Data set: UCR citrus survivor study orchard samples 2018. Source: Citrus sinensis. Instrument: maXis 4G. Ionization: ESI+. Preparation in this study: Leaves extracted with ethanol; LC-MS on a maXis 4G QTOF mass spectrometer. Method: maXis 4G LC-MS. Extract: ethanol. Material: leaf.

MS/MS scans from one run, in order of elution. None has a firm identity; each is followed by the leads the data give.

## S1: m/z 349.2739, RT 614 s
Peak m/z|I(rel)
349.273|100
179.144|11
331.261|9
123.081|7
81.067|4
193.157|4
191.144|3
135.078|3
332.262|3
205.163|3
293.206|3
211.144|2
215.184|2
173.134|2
Best ion formula, uncertain: C22H37O3+.

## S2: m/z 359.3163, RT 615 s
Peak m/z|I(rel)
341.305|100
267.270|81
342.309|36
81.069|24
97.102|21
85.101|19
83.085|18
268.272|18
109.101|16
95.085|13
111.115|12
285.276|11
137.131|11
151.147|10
Probably MG 18:0, C21H42O4, as [M+H]+.
Annotated peaks: 341.305 C21H41O3+ (H2O lost) | 109.101 C8H13+ | 97.102 C7H13+ | 95.085 C7H11+ | 85.101 C6H13+ | 83.085 C6H11+ | 81.069 C6H9+

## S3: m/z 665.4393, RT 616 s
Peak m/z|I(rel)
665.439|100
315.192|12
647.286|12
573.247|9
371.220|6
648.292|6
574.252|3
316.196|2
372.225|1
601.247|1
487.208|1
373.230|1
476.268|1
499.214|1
Best ion formula, uncertain: C39H62NaO7+. Another ion of the same compound would help confirm this.

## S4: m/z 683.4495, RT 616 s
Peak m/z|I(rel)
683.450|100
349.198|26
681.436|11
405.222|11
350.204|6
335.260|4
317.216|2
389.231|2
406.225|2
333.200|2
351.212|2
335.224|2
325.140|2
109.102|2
Best ion formula, uncertain: C39H64NaO8+.

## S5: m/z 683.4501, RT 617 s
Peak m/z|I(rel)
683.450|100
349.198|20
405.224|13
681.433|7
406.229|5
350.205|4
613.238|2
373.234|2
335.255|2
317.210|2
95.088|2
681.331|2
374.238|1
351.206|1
Best ion formula, uncertain: C39H64NaO8+.
Annotated peaks: 683.450 precursor | 405.224 C21H34NaO6+ | 373.234 C21H34NaO4+ | 349.198 C18H30NaO5+ | 335.255 C19H36NaO3+

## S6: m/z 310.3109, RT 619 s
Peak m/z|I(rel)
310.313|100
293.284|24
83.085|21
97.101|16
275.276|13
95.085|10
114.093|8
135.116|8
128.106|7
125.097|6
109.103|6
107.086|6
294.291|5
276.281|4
Losses from the precursor: NH3 to 293.284. Low-mass fragments fit 97.101 C7H13+, 95.085 C7H11+.

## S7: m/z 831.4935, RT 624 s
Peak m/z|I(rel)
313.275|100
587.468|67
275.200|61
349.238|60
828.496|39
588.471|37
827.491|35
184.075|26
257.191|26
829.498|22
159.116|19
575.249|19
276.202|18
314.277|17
No annotation.

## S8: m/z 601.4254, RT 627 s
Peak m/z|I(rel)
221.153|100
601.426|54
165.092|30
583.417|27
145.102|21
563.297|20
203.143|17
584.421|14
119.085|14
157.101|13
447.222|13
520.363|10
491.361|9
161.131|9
Ion formula C40H57O4+; adduct and structure open. A better scan would help confirm this.

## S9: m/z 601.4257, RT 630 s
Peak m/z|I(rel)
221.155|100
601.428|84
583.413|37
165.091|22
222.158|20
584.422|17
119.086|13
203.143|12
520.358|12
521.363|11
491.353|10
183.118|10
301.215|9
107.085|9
Ion formula C40H57O4+; adduct and structure open.
Annotated peaks: 601.428 precursor | 584.422 C40H56O3+• | 583.413 C40H55O3+ (H2O lost) | 521.363 C34H49O4+ (C6H8 lost) | 491.353 C33H47O3+ | 301.215 C20H29O2+ | 203.143 C14H19O+ | 183.118 C14H15+ | 165.091 C10H13O2+ | 119.086 C9H11+ | 107.085 C8H11+

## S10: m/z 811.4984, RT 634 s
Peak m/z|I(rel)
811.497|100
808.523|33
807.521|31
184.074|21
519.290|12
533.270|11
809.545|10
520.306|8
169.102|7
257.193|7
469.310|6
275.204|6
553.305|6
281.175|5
Low-mass fragments fit 169.102 C13H13+.

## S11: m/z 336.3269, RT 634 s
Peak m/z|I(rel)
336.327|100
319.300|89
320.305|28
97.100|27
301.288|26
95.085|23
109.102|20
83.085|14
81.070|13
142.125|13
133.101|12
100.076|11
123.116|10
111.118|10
Probably FA 22:2 amide, C22H41NO, as [M+H]+.
Annotated peaks: 336.327 precursor | 319.300 C22H39O+ (NH3 lost) | 301.288 C22H37+ (H2O + NH3 lost) | 133.101 C10H13+ | 123.116 C9H15+ | 109.102 C8H13+ | 100.076 C5H10NO+ | 97.100 C7H13+ | 95.085 C7H11+ | 83.085 C6H11+ | 81.070 C6H9+

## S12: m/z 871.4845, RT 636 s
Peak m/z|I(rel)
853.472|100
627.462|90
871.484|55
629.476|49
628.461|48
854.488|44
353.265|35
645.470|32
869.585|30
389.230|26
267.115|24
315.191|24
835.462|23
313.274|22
Losses from the precursor: H2O to 853.472, 2 H2O to 835.462.

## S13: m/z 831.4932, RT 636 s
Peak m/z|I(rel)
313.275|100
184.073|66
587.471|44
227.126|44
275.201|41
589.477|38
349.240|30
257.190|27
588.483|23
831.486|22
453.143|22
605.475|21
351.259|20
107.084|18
Unknown.

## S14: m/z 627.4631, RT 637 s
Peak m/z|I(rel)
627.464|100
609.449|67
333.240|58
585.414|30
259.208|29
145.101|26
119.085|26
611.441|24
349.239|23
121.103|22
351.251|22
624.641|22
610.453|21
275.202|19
Best ion formula, uncertain: C39H63O6+. A better scan would help confirm this.

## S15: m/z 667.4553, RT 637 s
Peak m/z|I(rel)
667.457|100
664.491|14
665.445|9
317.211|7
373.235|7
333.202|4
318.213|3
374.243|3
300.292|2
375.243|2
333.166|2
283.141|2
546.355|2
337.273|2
Best ion formula, uncertain: C39H64NaO7+. A better scan would help confirm this.

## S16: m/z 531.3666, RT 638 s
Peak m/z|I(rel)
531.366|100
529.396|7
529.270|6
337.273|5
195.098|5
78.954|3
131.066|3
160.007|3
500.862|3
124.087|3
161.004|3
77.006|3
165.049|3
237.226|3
Best ion formula, uncertain: C30H52NaO6+. A better scan would help confirm this.

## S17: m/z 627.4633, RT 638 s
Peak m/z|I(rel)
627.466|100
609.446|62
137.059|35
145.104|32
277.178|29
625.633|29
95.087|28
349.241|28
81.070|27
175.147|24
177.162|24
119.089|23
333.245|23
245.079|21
Low-mass fragments fit 81.070 C6H9+.

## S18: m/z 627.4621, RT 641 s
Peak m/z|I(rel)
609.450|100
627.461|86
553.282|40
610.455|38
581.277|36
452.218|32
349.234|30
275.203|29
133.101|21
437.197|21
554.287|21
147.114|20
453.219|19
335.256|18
Best ion formula, uncertain: C39H63O6+.

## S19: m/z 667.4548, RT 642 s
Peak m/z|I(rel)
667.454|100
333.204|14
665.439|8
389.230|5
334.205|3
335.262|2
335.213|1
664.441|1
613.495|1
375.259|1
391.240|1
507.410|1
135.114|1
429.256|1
Best ion formula, uncertain: C39H64NaO7+. A better scan would help confirm this.
Annotated peaks: 667.454 precursor | 389.230 C21H34NaO5+ | 333.204 C18H30NaO4+

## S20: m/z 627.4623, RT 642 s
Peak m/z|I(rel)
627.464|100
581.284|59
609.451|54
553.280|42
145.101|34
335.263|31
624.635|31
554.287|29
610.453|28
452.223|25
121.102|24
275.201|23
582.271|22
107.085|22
Best ion formula, uncertain: C39H63O6+.

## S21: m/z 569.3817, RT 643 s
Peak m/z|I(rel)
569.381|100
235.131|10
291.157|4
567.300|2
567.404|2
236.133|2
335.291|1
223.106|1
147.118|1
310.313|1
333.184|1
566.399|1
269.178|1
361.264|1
Best ion formula, uncertain: C33H54NaO6+. Another ion of the same compound would help confirm this.

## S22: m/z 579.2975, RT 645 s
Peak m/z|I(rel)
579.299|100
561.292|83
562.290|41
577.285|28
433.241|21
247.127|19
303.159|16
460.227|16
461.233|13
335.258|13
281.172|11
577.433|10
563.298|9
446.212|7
Best ion formula, uncertain: C35H39N4O4+. A better scan would help confirm this.

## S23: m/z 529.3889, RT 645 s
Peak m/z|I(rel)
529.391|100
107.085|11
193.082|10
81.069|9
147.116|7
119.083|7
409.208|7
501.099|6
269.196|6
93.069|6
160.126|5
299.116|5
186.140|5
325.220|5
Best ion formula, uncertain: C33H53O5+.

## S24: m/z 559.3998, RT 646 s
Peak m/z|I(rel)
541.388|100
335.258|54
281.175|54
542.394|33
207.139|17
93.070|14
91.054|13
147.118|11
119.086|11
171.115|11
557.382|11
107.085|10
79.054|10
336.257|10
Best ion formula, uncertain: C34H55O6+.
Annotated peaks: 541.388 C34H53O5+ (H2O lost) | 335.258 C21H35O3+ | 281.175 C16H25O4+ | 207.139 C13H19O2+ | 119.086 C9H11+ | 93.070 C7H9+ | 91.054 C7H7+ | 79.054 C6H7+

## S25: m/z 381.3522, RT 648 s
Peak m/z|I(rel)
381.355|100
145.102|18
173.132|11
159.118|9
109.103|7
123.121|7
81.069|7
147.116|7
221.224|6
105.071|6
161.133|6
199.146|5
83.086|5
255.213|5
Low-mass fragments fit 173.132 C13H17+, 161.133 C12H17+, 83.086 C6H11+.

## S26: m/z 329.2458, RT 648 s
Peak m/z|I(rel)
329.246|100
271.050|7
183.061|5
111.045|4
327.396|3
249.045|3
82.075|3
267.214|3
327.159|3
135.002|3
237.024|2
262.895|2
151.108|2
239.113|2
Ion formula C20H34NaO2+; adduct and structure open. Another ion of the same compound would help confirm this.

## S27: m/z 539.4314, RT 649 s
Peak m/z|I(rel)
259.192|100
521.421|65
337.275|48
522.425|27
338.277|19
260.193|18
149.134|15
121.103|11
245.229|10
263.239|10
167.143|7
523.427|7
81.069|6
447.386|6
Best ion formula, uncertain: C32H59O6+. A better scan would help confirm this.

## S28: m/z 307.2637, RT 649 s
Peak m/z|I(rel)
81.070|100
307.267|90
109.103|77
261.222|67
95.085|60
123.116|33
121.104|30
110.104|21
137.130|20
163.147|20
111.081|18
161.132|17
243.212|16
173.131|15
Losses from the precursor: C2H6O to 261.222. Low-mass fragments fit 111.081 C7H11O+, 81.070 C6H9+.

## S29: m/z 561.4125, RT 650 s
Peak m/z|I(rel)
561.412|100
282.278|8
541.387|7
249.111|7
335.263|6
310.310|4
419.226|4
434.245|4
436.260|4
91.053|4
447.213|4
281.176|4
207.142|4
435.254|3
Best ion formula, uncertain: C32H58NaO6+. Another ion of the same compound would help confirm this.
